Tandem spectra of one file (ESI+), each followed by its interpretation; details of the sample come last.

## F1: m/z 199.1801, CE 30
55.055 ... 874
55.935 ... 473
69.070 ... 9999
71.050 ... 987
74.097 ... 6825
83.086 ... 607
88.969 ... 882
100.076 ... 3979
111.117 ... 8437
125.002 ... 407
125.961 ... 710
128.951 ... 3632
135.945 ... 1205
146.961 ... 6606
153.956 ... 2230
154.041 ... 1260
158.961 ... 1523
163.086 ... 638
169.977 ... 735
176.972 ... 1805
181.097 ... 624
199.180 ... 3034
C11H23N2O+; most likely C11H22N2O as [M+H]+. No structure assigned. Estimated probability 0.76. The spectrum may be mixed. RT = 217 s.
Peak formulas, by exact mass: 55.055 = C4H7+; 69.070 = C5H9+; 71.050 = C4H7O+; 74.097 = C4H12N+; 83.086 = C6H11+; 100.076 = C5H10NO+ loss of C6H13N; 111.117 = C8H15+ loss of C3H8N2O; 199.180 = C11H23N2O+ (precursor)

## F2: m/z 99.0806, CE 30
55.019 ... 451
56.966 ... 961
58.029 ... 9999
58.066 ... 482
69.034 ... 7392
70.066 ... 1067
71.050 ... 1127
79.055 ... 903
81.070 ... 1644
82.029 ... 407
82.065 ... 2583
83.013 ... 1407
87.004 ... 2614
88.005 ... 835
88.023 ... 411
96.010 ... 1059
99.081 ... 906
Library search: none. No formula scored well. Fragments with one fitting formula: 81.070 C6H9+, 71.050 C4H7O+, 70.066 C4H8N+, 69.034 C4H5O+. The spectrum may be mixed. RT = 217 s

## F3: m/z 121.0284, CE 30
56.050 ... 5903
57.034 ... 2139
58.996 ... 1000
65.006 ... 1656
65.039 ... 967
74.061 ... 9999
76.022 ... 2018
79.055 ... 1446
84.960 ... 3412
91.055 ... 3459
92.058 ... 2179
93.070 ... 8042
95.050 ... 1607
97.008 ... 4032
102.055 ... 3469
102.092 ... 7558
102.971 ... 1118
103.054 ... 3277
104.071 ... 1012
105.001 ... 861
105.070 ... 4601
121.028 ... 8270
Ion formula probably C7H5O2+. This spectrum alone may not be enough to confirm it. Some main peaks are unassigned, so the spectrum may be mixed. The spectrum may be mixed. RT = 217 s

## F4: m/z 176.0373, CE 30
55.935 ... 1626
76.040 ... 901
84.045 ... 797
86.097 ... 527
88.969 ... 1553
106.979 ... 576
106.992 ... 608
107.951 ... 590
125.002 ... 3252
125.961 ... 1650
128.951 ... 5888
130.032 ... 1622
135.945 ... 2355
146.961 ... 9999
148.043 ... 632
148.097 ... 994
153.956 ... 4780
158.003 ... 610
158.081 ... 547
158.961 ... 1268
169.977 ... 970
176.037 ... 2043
Ion formula probably C6H10NO3S+. This spectrum alone may not be enough to confirm it. Some main peaks are unassigned, so the spectrum may be mixed. The spectrum may be mixed. RT = 217 s

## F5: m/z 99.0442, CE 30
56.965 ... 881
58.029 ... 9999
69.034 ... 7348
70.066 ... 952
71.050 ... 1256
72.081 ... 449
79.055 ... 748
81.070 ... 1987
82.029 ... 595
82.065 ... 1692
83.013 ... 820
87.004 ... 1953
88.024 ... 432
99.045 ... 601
The ion is C5H7O2+. May be an in-source fragment. The spectrum may be mixed. RT = 218 s

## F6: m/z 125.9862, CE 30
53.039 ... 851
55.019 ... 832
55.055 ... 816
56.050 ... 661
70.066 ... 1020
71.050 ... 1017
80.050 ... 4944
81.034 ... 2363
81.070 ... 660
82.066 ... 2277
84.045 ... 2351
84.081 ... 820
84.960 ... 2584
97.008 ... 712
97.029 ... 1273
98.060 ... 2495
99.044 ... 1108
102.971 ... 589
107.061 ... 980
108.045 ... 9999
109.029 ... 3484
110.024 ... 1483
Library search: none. No formula scored well. The spectrum may be mixed. RT = 218 s

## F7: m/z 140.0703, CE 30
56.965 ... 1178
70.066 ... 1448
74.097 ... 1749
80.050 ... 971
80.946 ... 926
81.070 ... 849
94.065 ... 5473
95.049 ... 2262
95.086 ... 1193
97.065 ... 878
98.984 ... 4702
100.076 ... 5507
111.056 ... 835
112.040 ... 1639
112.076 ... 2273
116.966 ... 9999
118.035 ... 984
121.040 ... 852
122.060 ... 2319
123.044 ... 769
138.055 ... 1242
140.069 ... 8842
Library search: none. No formula scored well. Neutral losses: CH2O2 to 94.065. Fragments with one fitting formula: 122.060 C7H8NO+, 112.076 C6H10NO+, 112.040 C5H6NO2+, 111.056 C5H7N2O+, 100.076 C5H10NO+, 97.065 C6H9O+, 95.049 C6H7O+, 94.065 C6H8N+, 81.070 C6H9+, 80.050 C5H6N+, 74.097 C4H12N+, 70.066 C4H8N+. The spectrum may be mixed. RT = 218 s

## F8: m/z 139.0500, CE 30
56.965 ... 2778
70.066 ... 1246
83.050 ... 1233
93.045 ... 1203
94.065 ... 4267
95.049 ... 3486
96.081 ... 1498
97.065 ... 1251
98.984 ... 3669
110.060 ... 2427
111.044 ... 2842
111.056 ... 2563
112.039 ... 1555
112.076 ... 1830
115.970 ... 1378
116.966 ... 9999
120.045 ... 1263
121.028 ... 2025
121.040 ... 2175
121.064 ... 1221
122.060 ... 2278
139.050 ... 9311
C6H7N2O2+; most likely C6H6N2O2 as [M+H]+. No structure assigned. The spectrum may be mixed. RT = 218 s

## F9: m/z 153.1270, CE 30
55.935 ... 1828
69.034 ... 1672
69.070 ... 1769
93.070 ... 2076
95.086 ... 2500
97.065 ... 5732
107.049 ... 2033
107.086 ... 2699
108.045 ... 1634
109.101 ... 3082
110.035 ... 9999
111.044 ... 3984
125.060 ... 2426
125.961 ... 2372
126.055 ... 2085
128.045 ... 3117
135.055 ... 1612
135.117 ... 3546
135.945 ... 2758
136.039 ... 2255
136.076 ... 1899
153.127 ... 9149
The ion is C10H17O+. The spectrum may be mixed. RT = 218 s

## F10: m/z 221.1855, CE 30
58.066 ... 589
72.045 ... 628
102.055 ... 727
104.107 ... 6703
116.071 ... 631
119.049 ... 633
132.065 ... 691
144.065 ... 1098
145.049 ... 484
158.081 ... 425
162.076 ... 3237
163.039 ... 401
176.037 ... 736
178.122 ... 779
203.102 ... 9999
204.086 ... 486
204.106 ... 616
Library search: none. No formula scored well. Fragments with one fitting formula: 104.107 C5H14NO+, 58.066 C3H8N+. Possible markers: 104.107 (choline). The spectrum may be mixed. RT = 218 s

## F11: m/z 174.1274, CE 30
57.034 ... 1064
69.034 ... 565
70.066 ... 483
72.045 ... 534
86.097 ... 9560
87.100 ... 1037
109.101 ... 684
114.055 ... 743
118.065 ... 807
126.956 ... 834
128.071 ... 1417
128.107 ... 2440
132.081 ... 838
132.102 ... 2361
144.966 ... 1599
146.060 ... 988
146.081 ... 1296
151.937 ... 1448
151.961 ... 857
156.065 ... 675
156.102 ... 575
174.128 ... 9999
Ion formula probably C12H16N+. The spectrum may be mixed. RT = 219 s

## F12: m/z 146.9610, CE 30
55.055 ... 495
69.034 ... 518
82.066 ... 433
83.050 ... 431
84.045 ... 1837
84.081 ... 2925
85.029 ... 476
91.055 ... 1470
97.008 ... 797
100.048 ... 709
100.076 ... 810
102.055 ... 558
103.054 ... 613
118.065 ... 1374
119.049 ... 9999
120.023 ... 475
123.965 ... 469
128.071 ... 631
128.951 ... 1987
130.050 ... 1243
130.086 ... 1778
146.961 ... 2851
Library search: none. No formula scored well. The spectrum may be mixed. RT = 219 s

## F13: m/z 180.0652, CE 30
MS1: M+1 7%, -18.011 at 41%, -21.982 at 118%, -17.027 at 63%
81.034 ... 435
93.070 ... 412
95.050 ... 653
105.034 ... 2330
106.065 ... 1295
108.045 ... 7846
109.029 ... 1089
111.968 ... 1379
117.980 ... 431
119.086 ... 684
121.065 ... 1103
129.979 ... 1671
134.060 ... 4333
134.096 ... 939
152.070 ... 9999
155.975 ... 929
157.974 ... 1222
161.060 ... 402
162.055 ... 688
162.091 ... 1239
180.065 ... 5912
C9H10NO3+; most likely C9H9NO3 as [M+H]+. No structure assigned. Estimated probability 0.75. RT = 219 s.
Chance of each structure for C9H9NO3 [M+H]+: Hippuric acid, O=C(O)CNC(=O)c1ccccc1: 11%; CC1C(=O)OCc2ccc(C=O)n21: 10%; N-(3,4-dihydroxyphenyl)prop-2-enamide, C=CC(=O)Nc1ccc(O)c(O)c1: 4%; other: 75%
Peak formulas, by exact mass: 81.034 = C5H5O+ loss of C4H5NO2; 93.070 = C7H9+ loss of C2HNO3; 95.050 = C6H7O+ loss of C3H3NO2; 105.034 = C7H5O+ loss of C2H5NO2; 106.065 = C7H8N+ loss of C2H2O3; 108.045 = C6H6NO+ loss of C3H4O2; 109.029 = C6H5O2+ loss of C3H5NO; 121.065 = C8H9O+ loss of CHNO2; 134.060 = C8H8NO+ loss of CH2O2; 152.070 = C8H10NO2+ loss of CO; 162.055 = C9H8NO2+ loss of H2O; 180.065 = C9H10NO3+ (precursor)

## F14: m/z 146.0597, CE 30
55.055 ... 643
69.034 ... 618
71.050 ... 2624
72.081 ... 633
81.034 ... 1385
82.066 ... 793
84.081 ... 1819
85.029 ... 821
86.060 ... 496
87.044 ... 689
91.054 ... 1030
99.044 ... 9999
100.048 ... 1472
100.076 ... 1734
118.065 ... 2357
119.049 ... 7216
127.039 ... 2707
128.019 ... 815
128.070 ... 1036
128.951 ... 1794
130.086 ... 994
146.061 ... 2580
Ion formula probably C9H8NO+. The spectrum may be mixed. RT = 219 s

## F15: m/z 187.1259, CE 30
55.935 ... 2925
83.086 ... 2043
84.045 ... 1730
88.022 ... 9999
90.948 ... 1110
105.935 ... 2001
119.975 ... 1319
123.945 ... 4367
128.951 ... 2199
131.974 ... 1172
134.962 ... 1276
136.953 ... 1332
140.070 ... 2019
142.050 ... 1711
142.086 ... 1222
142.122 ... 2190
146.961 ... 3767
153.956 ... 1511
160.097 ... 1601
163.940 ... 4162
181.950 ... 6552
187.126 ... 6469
Ion formula probably C9H19N2S+. This spectrum alone may not be enough to confirm it. Some main peaks are unassigned, so the spectrum may be mixed. The spectrum may be mixed. RT = 219 s

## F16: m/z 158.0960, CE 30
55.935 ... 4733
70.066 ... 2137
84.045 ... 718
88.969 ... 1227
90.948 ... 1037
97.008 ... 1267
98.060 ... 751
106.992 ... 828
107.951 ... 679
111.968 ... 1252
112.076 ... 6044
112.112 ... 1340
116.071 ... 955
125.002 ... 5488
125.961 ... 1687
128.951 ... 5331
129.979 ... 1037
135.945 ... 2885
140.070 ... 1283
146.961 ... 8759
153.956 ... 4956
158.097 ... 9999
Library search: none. No formula scored well. Fragments with one fitting formula: 70.066 C4H8N+. Possible markers: 70.066 (proline immonium). The spectrum may be mixed. RT = 219 s

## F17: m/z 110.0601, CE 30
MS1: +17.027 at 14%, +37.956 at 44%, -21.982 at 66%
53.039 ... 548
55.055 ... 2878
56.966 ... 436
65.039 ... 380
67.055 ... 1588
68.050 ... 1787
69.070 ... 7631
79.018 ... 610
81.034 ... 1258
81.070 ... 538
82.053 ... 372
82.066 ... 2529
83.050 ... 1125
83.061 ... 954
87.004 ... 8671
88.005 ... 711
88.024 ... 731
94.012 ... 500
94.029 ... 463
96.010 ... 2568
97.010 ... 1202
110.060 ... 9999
The ion is C6H8NO+. May be an in-source fragment. RT = 219 s

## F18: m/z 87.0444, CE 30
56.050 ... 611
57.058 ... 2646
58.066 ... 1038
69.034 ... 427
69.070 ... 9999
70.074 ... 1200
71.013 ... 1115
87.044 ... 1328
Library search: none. No formula scored well. Fragments with one fitting formula: 71.013 C3H3O2+. The spectrum may be mixed. RT = 220 s

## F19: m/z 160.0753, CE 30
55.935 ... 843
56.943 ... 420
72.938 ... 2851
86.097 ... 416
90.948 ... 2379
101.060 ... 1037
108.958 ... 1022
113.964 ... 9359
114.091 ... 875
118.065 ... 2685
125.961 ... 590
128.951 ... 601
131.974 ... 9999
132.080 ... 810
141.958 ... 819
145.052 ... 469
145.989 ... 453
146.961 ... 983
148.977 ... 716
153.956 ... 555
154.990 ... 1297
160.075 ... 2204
Ion formula probably C10H10NO+. This spectrum alone may not be enough to confirm it. Some main peaks are unassigned, so the spectrum may be mixed. The spectrum may be mixed. RT = 220 s

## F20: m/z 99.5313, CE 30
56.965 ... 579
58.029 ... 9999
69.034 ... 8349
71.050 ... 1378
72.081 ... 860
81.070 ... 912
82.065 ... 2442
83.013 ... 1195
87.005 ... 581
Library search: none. No formula scored well. The spectrum may be mixed. RT = 220 s

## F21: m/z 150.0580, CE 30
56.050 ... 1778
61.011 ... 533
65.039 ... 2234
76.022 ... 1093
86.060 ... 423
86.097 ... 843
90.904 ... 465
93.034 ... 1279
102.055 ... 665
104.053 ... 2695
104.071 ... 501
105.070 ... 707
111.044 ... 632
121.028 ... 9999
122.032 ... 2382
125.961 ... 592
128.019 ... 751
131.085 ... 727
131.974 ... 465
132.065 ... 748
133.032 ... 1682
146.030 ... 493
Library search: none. No formula scored well. Fragments with one fitting formula: 104.071 C4H10NO2+, 102.055 C4H8NO2+, 86.097 C5H12N+. The spectrum may be mixed. RT = 220 s

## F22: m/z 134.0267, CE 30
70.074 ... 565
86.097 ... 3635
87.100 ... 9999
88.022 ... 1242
The ion is C4H8NO2S+. Some main peaks are unassigned, so the spectrum may be mixed. The spectrum may be mixed. RT = 221 s

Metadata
Organism or sample type: Mus musculus
MS platform: Thermo Q Exactive Orbitrap
Study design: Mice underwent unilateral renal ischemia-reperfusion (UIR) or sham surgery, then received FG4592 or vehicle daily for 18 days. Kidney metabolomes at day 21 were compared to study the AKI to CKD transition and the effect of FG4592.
Treatment: unilateral ischemia-reperfusion (UIR)
Strain: C57BL/6
Time: day 21 after surgery
Material: kidney
Method: positive mode
Study: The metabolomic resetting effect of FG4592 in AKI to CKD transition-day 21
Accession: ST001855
